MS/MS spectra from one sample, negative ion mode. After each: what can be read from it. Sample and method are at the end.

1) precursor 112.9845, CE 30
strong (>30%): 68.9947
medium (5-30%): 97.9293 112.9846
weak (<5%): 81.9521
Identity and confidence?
[M-H]- of C2HF3O2, probably Trifluoroacetic acid, O=C(O)C(F)(F)F. A better scan would help confirm this. Retention 78 s.
Possible structures for C2HF3O2 [M-H]- (probability): Trifluoroacetic acid, O=C(O)C(F)(F)F (0.77); other (0.23)

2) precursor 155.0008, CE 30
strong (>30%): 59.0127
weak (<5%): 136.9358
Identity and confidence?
Tentative composition C3H7O5S-. This ion alone may not settle the call. Retention 79 s.

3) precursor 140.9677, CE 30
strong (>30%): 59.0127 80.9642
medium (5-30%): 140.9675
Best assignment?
Peaks explained: 80.9642 HO3S-, 59.0127 C2H3O2-. Tentatively 2-Mercaptoethanesulfonic acid, O=S(=O)(O)CCS (C2H6O3S2, [M-H]-). The spectrum may be mixed. Retention 79 s.
Possible structures for C2H6O3S2 [M-H]- (probability): 2-Mercaptoethanesulfonic acid, O=S(=O)(O)CCS (0.55); other (0.45)

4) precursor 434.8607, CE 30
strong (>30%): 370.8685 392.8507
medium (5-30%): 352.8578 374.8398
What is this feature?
Likely inorganic or metal-containing ion. Retention 79 s.

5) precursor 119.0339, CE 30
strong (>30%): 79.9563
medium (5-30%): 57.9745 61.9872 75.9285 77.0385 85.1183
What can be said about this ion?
Tentative composition C4H7O4-. A better scan would help confirm this. Much of the strong signal is not assigned to this ion. Retention 80 s.

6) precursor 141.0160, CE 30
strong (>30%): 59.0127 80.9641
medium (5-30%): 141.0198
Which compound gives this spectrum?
Tentative composition C4H6NaO4-. This ion alone may not settle the call. Retention 80 s.

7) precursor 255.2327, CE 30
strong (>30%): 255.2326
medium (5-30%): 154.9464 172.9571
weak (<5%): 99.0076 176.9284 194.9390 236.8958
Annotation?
Ion C16H31O2-, likely [M-H]- of C16H32O2; structure open. Retention 80 s.

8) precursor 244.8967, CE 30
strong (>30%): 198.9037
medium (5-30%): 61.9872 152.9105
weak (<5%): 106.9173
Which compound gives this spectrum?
Likely inorganic or metal-containing ion. Retention 80 s.

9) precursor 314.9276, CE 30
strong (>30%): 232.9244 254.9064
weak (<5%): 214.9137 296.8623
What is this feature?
Likely inorganic or metal-containing ion. Retention 81 s.

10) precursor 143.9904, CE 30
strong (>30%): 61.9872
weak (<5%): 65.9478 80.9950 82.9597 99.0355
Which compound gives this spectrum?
Likely inorganic or metal-containing ion. Retention 81 s.

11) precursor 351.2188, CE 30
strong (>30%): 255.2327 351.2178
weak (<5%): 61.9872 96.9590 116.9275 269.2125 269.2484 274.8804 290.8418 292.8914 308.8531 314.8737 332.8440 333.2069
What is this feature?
Tentative formulas, best first: C20H31O5-, score 0.66; C17H35O5S-, score 0.34. Retention 82 s.

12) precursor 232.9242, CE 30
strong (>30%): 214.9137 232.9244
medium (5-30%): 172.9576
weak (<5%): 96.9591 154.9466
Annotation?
Likely inorganic or metal-containing ion. Retention 82 s.

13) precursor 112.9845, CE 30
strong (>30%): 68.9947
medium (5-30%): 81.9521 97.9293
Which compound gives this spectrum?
[M-H]- of C2HF3O2, probably Trifluoroacetic acid, O=C(O)C(F)(F)F. A better scan would help confirm this. Retention 82 s.
Possible structures for C2HF3O2 [M-H]- (probability): Trifluoroacetic acid, O=C(O)C(F)(F)F (0.77); other (0.23)

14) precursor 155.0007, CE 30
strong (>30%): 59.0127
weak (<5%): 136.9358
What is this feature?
Tentative composition C3H7O5S-. This ion alone may not settle the call. Retention 82 s.

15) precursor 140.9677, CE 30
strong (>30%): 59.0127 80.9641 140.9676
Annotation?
Assigned ions: 80.9641 HO3S-, 59.0127 C2H3O2-. Ion C2H5O3S2-, likely [M-H]- of C2H6O3S2; structure open. The spectrum may be mixed. Retention 82 s.
Possible structures for C2H6O3S2 [M-H]- (probability): 2-Mercaptoethanesulfonic acid, O=S(=O)(O)CCS (0.44); other (0.56)

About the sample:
Source: Mus musculus
MS platform: Thermo Q Exactive HF-X Orbitrap
Preparation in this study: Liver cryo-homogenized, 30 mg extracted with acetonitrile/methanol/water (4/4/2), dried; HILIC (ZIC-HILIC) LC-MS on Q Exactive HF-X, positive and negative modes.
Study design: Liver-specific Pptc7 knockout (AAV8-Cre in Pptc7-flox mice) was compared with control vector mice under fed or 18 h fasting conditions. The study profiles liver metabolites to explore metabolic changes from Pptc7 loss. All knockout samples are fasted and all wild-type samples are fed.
Run details: genotype: wild type; treatment: fed (control); material: Liver; method: HILIC negative mode; extract: acetonitrile/methanol/water 4/4/2
Data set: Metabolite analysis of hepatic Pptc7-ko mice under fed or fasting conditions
